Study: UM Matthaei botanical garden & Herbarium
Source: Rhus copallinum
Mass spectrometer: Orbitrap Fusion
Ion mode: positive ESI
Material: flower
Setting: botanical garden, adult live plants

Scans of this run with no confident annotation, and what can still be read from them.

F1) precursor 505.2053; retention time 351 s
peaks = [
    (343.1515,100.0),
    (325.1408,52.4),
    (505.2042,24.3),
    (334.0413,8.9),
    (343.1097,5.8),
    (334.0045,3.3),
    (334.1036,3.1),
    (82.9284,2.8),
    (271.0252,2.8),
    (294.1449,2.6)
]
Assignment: The ion is C26H33O10+. A better scan would help confirm this.

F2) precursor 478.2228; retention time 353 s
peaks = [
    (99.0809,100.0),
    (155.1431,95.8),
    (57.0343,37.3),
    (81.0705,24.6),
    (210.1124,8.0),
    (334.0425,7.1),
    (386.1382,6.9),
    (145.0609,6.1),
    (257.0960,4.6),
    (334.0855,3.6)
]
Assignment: Fragments with one fitting formula: 145.0609 C5H9N2O3+, 99.0809 C6H11O+, 81.0705 C6H9+, 57.0343 C3H5O+. Formula: undetermined. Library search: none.

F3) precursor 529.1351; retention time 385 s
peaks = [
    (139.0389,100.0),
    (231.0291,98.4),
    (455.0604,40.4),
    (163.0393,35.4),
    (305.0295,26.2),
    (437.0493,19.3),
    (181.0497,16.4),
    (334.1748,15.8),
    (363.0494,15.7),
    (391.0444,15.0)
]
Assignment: C26H25O12+; most likely C26H24O12 as [M+H]+. No structure assigned.
Fragment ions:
- m/z 455.0604 C22H15O11+
- m/z 363.0494 C20H11O7+
- m/z 305.0295 C14H9O8+
- m/z 231.0291 C12H7O5+
- m/z 181.0497 C9H9O4+
- m/z 163.0393 C9H7O3+
- m/z 139.0389 C7H7O3+

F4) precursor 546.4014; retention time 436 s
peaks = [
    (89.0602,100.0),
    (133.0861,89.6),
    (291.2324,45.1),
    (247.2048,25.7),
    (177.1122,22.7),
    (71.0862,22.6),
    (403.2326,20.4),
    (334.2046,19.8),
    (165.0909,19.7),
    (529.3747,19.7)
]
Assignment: [M+NH4]+ of C29H52O8; a weak lead is CCCCCCCCCc1ccc(OCCOCCOCCOCCOCCOCCOCCO)cc1 or something close to it. Likely class: Benzene and substituted derivatives.
Possible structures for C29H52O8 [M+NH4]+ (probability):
- CCCCCCCCCc1ccc(OCCOCCOCCOCCOCCOCCOCCO)cc1 (0.21)
- CCCCCCC(C)(C)c1ccc(OCCOCCOCCOCCOCCOCCOCCO)cc1 (0.18)
- none of these (0.61)
Fragment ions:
- m/z 529.3747 C29H53O8+
- m/z 403.2326 C20H35O8+
- m/z 291.2324 C19H31O2+
- m/z 247.2048 C17H27O+
- m/z 165.0909 C10H13O2+
- m/z 71.0862 C5H11+

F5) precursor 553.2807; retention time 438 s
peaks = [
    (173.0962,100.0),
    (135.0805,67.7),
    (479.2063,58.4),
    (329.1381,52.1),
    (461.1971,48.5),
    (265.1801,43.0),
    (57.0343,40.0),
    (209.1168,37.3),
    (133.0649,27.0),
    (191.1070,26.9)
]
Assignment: Tentative formulas, best first: C32H41O8+ (94% of fragment height). Under C32H41O8+: fragment formulas: 479.2063 C28H31O7+, 329.1381 C19H21O5+, 265.1801 C16H25O3+, 209.1168 C12H17O3+, 191.1070 C12H15O2+, 173.0962 C12H13O+, 135.0805 C9H11O+, 133.0649 C9H9O+, 57.0343 C3H5O+. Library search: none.

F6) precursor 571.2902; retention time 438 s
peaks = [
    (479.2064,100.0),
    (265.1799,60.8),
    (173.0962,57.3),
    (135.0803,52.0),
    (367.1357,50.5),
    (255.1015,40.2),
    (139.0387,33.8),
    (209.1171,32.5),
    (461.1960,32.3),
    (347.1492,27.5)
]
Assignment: Formula: undetermined. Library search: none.

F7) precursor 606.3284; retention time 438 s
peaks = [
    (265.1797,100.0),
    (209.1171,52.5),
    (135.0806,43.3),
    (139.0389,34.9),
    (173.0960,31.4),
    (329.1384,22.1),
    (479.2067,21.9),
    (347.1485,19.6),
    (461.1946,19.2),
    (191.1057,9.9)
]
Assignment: Fragments with one fitting formula: 135.0806 C9H11O+. Formula: undetermined. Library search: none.

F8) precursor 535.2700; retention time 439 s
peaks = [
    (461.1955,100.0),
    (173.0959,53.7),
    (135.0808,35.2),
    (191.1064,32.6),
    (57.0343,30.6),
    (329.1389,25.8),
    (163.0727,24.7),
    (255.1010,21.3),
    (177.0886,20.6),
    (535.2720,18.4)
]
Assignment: Ion formula probably C32H39O7+.
Fragment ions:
- m/z 535.2720 C32H39O7+ (precursor)
- m/z 461.1955 C28H29O6+
- m/z 329.1389 C19H21O5+
- m/z 255.1010 C16H15O3+
- m/z 191.1064 C12H15O2+
- m/z 173.0959 C12H13O+
- m/z 135.0808 C9H11O+
- m/z 57.0343 C3H5O+

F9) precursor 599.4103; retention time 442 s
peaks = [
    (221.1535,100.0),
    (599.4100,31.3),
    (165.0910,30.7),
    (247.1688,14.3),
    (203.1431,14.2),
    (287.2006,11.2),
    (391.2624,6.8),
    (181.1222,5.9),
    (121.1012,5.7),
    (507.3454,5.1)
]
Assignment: Ion formula probably C40H55O4+.
Fragment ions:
- m/z 599.4100 C40H55O4+ (precursor)
- m/z 507.3454 C33H47O4+
- m/z 391.2624 C27H35O2+
- m/z 287.2006 C19H27O2+
- m/z 247.1688 C16H23O2+
- m/z 221.1535 C14H21O2+
- m/z 203.1431 C14H19O+
- m/z 181.1222 C11H17O2+
- m/z 165.0910 C10H13O2+
- m/z 121.1012 C9H13+

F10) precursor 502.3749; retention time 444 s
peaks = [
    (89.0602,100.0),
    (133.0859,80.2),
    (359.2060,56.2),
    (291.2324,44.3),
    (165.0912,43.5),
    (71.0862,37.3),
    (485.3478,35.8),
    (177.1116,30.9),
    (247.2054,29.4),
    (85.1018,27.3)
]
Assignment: [M+NH4]+ of C27H48O7; a weak lead is CCCCCCCCCc1ccc(OCCOCCOCCOCCOCCOCCO)cc1 or something close to it. Likely class: Benzene and substituted derivatives.
Possible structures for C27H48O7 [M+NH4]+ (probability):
- CCCCCCC(C)(C)c1ccc(OCCOCCOCCOCCOCCOCCO)cc1 (0.21)
- CCCCCCCCCc1ccc(OCCOCCOCCOCCOCCOCCO)cc1 (0.14)
- none of these (0.65)
Fragment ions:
- m/z 485.3478 C27H49O7+
- m/z 359.2060 C18H31O7+
- m/z 247.2054 C17H27O+
- m/z 165.0912 C10H13O2+
- m/z 85.1018 C6H13+
- m/z 71.0862 C5H11+

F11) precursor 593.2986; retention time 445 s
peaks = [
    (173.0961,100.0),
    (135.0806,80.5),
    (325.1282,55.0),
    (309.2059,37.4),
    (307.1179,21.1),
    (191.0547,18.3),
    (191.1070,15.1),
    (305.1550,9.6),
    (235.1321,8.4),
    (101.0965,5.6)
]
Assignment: Tentative formulas, best first: C28H49O11S+ (89% of fragment height); C31H45O11+ (86% of fragment height). Top candidate: [M+H]+ of C28H48O11S. Under C28H49O11S+: assigned ions: 325.1282 C16H21O7+, 309.2059 C18H29O4+, 307.1179 C16H19O6+, 305.1550 C21H21O2+, 235.1321 C14H19O3+, 191.1070 C12H15O2+, 191.0547 C7H11O6+, 173.0961 C12H13O+, 135.0806 C9H11O+, 101.0965 C6H13O+. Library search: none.

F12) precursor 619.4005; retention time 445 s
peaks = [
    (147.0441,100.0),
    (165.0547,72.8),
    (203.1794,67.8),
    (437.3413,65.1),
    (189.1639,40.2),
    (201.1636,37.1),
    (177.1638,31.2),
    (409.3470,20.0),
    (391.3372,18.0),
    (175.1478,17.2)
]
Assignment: [M+H]+ of C39H54O6; a weak lead is 3-O-cis-Coumaroylmaslinic acid, CC1(C)CCC2(C(=O)O)CCC3(C)C(=CCC4C5(C)CC(O)C(OC(=O)C=Cc6ccc(O)cc6)C(C)(C)C5CCC43C)C2C1 or something close to it. Likely class: Prenol lipids.
Possible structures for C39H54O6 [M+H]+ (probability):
- 3-O-cis-Coumaroylmaslinic acid, CC1(C)CCC2(C(=O)O)CCC3(C)C(=CCC4C5(C)CC(O)C(OC(=O)C=Cc6ccc(O)cc6)C(C)(C)C5CCC43C)C2C1 (0.15)
- CC1CCC2(C(=O)O)CCC3(C)C(=CCC4C5(C)CC(O)C(OC(=O)C=Cc6ccc(O)cc6)C(C)(C)C5CCC43C)C2C1C (0.09)
- none of these (0.76)
Fragment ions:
- m/z 437.3413 C30H45O2+
- m/z 409.3470 C29H45O+
- m/z 391.3372 C29H43+
- m/z 203.1794 C15H23+
- m/z 201.1636 C15H21+
- m/z 189.1639 C14H21+
- m/z 177.1638 C13H21+
- m/z 175.1478 C13H19+
- m/z 165.0547 C9H9O3+
- m/z 147.0441 C9H7O2+

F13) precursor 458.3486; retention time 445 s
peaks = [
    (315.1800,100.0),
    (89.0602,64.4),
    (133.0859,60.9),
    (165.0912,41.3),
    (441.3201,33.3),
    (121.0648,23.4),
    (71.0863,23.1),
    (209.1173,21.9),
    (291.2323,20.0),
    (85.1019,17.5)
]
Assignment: [M+NH4]+ of C25H44O6; a weak lead is CCCCCCCCCc1ccc(OCCOCCOCCOCCOCCO)cc1 or something close to it. Likely class: Benzene and substituted derivatives.
Possible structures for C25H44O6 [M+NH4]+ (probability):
- CCCCCCC(C)(C)c1ccc(OCCOCCOCCOCCOCCO)cc1 (0.28)
- CCCCCCCCCc1ccc(OCCOCCOCCOCCOCCO)cc1 (0.14)
- none of these (0.58)
Fragment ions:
- m/z 441.3201 C25H45O6+
- m/z 315.1800 C16H27O6+
- m/z 209.1173 C12H17O3+
- m/z 165.0912 C10H13O2+
- m/z 121.0648 C8H9O+
- m/z 85.1019 C6H13+
- m/z 71.0863 C5H11+

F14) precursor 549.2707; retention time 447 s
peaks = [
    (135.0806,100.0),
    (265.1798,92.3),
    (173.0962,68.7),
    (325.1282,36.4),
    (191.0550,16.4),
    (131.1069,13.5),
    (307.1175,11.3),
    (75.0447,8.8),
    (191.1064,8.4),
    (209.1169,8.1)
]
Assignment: Ion formula probably C29H41O10+.
Fragment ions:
- m/z 325.1282 C16H21O7+
- m/z 307.1175 C16H19O6+
- m/z 265.1798 C16H25O3+
- m/z 209.1169 C12H17O3+
- m/z 191.1064 C12H15O2+
- m/z 191.0550 C7H11O6+
- m/z 173.0962 C12H13O+
- m/z 135.0806 C9H11O+
- m/z 131.1069 C7H15O2+
- m/z 75.0447 C3H7O2+

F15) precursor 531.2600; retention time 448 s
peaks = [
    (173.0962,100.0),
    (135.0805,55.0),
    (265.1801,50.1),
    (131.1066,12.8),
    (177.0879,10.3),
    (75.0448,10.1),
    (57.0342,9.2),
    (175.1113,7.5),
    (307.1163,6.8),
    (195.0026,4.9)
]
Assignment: Fragments with one fitting formula: 135.0805 C9H11O+, 75.0448 C3H7O2+, 57.0342 C3H5O+. Formula: undetermined. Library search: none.

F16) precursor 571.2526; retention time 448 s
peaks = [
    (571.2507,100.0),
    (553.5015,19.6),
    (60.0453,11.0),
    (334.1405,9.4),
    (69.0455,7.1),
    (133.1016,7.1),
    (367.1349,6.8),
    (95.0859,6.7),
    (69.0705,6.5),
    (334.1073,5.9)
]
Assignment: The ion is C29H40NaO10+. Another ion of the same compound would help confirm this.

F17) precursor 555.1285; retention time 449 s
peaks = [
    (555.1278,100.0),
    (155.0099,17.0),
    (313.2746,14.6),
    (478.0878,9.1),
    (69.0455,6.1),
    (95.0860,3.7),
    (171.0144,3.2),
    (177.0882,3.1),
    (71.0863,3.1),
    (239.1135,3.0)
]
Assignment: Fragments with one fitting formula: 95.0860 C7H11+, 71.0863 C5H11+, 69.0455 C3H5N2+. Formula: undetermined. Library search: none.

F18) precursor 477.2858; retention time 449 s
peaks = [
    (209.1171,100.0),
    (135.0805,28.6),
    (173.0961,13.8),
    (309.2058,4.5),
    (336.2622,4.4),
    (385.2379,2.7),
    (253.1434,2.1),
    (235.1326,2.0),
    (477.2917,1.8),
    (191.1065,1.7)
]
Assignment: [M+H]+ of C27H40O7, probably CCCCOCCOCC(O)COc1ccc(C(C)(C)c2ccc(OCC(O)CO)cc2)cc1. Likely class: Benzene and substituted derivatives.
Possible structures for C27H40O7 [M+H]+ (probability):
- CCCCOCCOCC(O)COc1ccc(C(C)(C)c2ccc(OCC(O)CO)cc2)cc1 (0.73)
- none of these (0.27)
Fragment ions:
- m/z 309.2058 C18H29O4+
- m/z 209.1171 C12H17O3+
- m/z 173.0961 C12H13O+
- m/z 135.0805 C9H11O+

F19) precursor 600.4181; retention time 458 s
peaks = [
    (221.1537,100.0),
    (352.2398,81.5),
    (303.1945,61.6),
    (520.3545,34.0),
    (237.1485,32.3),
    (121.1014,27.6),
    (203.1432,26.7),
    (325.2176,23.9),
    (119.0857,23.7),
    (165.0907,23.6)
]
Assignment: Fragments with one fitting formula: 121.1014 C9H13+, 119.0857 C9H11+. Tentative formulas, best first: C36H59NO4P+ (100% of fragment height). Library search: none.

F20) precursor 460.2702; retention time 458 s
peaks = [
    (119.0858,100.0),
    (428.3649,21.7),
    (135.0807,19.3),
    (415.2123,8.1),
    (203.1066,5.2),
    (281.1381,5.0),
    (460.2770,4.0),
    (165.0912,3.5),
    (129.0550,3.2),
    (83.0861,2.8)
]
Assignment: Tentative formulas, best first: C26H38NO6+ (73% of fragment height). Under C26H38NO6+: assigned ions: 415.2123 C24H31O6+, 281.1381 C15H21O5+, 203.1066 C13H15O2+, 135.0807 C9H11O+, 119.0858 C9H11+. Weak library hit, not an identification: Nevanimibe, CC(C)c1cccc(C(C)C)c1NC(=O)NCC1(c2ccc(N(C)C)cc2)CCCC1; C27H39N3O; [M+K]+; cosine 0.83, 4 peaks.

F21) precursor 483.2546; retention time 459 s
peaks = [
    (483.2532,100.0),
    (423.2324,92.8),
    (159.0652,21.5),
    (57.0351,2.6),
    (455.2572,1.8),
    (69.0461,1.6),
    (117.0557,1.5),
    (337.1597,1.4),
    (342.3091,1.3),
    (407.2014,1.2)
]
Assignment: Neutral losses: C2H4O2 to 423.2324. Tentative formulas, best first: C20H39N2O11+ (67% of fragment height); C32H35O4+ (72% of fragment height). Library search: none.

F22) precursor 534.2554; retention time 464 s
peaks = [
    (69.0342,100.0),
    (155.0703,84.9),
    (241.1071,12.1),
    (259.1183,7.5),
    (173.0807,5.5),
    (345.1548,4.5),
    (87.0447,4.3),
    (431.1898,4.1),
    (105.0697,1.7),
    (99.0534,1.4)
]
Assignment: [M+NH4]+ of C24H36O12; best candidate, uncertain: CC1CC(=O)OC(C)CC(=O)OC(C)CC(=O)OC(C)CC(=O)OC(C)CC(=O)OC(C)CC(=O)O1.
Possible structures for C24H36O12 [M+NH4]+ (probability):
- CC1CC(=O)OC(C)CC(=O)OC(C)CC(=O)OC(C)CC(=O)OC(C)CC(=O)OC(C)CC(=O)O1 (0.53)
- none of these (0.47)
Fragment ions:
- m/z 431.1898 C20H31O10+
- m/z 345.1548 C16H25O8+
- m/z 259.1183 C12H19O6+
- m/z 241.1071 C12H17O5+
- m/z 173.0807 C8H13O4+
- m/z 155.0703 C8H11O3+
- m/z 87.0447 C4H7O2+
- m/z 69.0342 C4H5O+

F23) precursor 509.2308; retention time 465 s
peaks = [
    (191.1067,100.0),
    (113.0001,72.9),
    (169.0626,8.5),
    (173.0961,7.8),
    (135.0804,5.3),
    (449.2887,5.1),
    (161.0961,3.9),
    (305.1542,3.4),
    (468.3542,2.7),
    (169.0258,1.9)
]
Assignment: Ion formula probably C26H38O8P+.
Fragment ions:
- m/z 191.1067 C12H15O2+
- m/z 173.0961 C12H13O+
- m/z 169.0626 C5H14O4P+
- m/z 135.0804 C9H11O+
- m/z 113.0001 CH6O4P+

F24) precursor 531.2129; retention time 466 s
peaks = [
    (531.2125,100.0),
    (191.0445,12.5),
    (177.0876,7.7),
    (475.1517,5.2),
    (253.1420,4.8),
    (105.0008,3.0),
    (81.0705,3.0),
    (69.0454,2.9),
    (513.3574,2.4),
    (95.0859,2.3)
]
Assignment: Ion formula probably C26H37NaO8P+.
Possible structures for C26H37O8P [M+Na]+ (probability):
- CCOP(=O)(COC1(C(=O)CO)CCC2C3CCC4=CC(=O)C=CC4(C)C3C(=O)CC21C)OCC (0.09)
- CCCCOP(=O)(OC)OCC(=O)C1(O)CCC2C3CCC4=CC(=O)C=CC4(C)C3C(=O)CC21C (in silico) (0.07)
- none of these (0.84)
Fragment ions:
- m/z 531.2125 C26H37NaO8P+ (precursor)
- m/z 475.1517 C22H29NaO8P+
- m/z 253.1420 C12H22NaO4+
- m/z 191.0445 C5H13NaO4P+
- m/z 95.0859 C7H11+
- m/z 81.0705 C6H9+

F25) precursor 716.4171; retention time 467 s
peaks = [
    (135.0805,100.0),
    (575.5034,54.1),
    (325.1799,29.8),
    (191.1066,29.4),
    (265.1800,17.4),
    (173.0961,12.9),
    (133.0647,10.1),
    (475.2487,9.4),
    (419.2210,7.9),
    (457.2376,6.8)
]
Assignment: [M+NH4]+ of C43H54O8; a weak lead is CCCCOCC(O)COc1ccc(C(C)(C)c2ccc(OCC(O)COc3ccc(C(C)(C)c4ccc(OCC5CO5)cc4)cc3)cc2)cc1 or something close to it. Likely class: Benzene and substituted derivatives.
Possible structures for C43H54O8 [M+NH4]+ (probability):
- CCCCOCC(O)COc1ccc(C(C)(C)c2ccc(OCC(O)COc3ccc(C(C)(C)c4ccc(OCC5CO5)cc4)cc3)cc2)cc1 (0.37)
- CC(C)COCC(O)COc1ccc(C(C)(C)c2ccc(OCC(O)COc3ccc(C(C)(C)c4ccc(OCC5CO5)cc4)cc3)cc2)cc1 (0.15)
- none of these (0.48)
Fragment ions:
- m/z 475.2487 C30H35O5+
- m/z 457.2376 C30H33O4+
- m/z 419.2210 C27H31O4+
- m/z 325.1799 C21H25O3+
- m/z 265.1800 C16H25O3+
- m/z 191.1066 C12H15O2+
- m/z 173.0961 C12H13O+
- m/z 135.0805 C9H11O+
- m/z 133.0647 C9H9O+

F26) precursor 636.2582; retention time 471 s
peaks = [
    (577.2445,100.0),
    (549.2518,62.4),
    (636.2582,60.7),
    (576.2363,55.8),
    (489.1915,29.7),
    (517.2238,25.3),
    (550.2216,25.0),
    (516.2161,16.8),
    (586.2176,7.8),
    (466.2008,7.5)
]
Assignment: Neutral losses: C2H4O2 to 576.2363. Tentative formulas, best first: C38H38NO8+ (91% of fragment height). Top candidate: [M+H]+ of C38H37NO8. Under C38H38NO8+: main product ions: 576.2363 C36H34NO6+, 550.2216 C34H32NO6+, 517.2238 C31H33O7+, 516.2161 C34H30NO4+, 489.1915 C29H29O7+, 466.2008 C30H28NO4+. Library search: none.

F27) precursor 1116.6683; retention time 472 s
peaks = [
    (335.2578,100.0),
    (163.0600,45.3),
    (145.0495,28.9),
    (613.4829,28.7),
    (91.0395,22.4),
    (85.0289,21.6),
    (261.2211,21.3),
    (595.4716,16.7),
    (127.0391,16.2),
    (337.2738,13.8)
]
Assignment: Fragments with one fitting formula: 127.0391 C6H7O3+, 91.0395 C3H7O3+, 85.0289 C4H5O2+. Formula: undetermined. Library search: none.

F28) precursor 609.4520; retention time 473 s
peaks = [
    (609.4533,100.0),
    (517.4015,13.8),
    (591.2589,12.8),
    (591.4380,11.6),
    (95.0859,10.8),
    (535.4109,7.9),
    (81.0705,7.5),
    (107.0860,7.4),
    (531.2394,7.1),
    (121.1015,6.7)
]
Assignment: Ion formula probably C39H61O5+. A better scan would help confirm this.
Fragment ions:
- m/z 609.4533 C39H61O5+ (precursor)
- m/z 121.1015 C9H13+
- m/z 107.0860 C8H11+
- m/z 95.0859 C7H11+
- m/z 81.0705 C6H9+

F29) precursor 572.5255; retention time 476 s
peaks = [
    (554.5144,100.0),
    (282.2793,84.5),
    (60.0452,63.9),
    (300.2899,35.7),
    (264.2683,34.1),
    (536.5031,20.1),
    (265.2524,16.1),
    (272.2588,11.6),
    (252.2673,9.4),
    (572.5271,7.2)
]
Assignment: A weak lead: Cer 34:0;O4, C34H69NO5, [M+H]+.
Fragment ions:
- m/z 572.5271 C34H70NO5+ (precursor)
- m/z 554.5144 C34H68NO4+
- m/z 536.5031 C34H66NO3+
- m/z 300.2899 C18H38NO2+
- m/z 282.2793 C18H36NO+
- m/z 272.2588 C16H34NO2+
- m/z 265.2524 C18H33O+
- m/z 264.2683 C18H34N+
- m/z 60.0452 C2H6NO+

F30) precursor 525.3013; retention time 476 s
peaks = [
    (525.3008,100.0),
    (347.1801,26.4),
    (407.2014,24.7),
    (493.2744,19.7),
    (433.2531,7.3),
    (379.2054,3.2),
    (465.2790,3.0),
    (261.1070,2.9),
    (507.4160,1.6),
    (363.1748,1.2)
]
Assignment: Neutral losses: CH4O to 493.2744, C2H4O2 to 465.2790. Tentative formulas, best first: C35H41O4+ (88% of fragment height). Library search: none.

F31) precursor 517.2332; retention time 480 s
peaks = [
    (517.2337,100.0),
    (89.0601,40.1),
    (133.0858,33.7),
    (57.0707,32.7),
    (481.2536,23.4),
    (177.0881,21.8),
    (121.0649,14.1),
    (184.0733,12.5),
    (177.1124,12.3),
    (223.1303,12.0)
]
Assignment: Fragments with one fitting formula: 121.0649 C8H9O+, 89.0601 C4H9O2+, 57.0707 C4H9+. Commonly read as 89.0601 (polyethylene glycol unit), though other structures fit. Formula: undetermined. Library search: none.

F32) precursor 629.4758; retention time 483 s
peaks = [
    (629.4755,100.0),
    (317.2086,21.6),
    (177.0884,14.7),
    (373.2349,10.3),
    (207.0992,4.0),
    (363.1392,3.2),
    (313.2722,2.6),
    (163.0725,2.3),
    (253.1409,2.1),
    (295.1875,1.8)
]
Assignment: Ion formula probably C37H66NaO6+.
Fragment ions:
- m/z 629.4755 C37H66NaO6+ (precursor)
- m/z 373.2349 C21H34NaO4+
- m/z 317.2086 C18H30NaO3+
- m/z 295.1875 C15H28NaO4+
- m/z 253.1409 C12H22NaO4+
- m/z 207.0992 C10H16NaO3+
- m/z 177.0884 C9H14NaO2+
- m/z 163.0725 C8H12NaO2+

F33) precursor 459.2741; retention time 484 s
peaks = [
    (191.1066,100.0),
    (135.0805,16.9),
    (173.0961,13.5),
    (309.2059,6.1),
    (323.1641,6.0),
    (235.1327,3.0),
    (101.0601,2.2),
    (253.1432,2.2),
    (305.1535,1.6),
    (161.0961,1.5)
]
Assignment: [M+H]+ of C27H38O6, probably CCCCOCCOCC(O)COc1ccc(C(C)(C)c2ccc(OCC3CO3)cc2)cc1. Likely class: Benzene and substituted derivatives.
Possible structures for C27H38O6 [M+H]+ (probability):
- CCCCOCCOCC(O)COc1ccc(C(C)(C)c2ccc(OCC3CO3)cc2)cc1 (0.71)
- none of these (0.29)
Fragment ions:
- m/z 309.2059 C18H29O4+
- m/z 191.1066 C12H15O2+
- m/z 173.0961 C12H13O+
- m/z 135.0805 C9H11O+

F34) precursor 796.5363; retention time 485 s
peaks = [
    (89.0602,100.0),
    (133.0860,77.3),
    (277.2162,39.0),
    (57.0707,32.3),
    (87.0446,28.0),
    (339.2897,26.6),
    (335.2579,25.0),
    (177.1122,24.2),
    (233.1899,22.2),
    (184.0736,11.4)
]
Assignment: Fragments with one fitting formula: 133.0860 C6H13O3+, 89.0602 C4H9O2+, 87.0446 C4H7O2+, 57.0707 C4H9+. Commonly read as 133.0860 (polyethylene glycol unit), 89.0602 (polyethylene glycol unit), though other structures fit. Formula: undetermined. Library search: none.
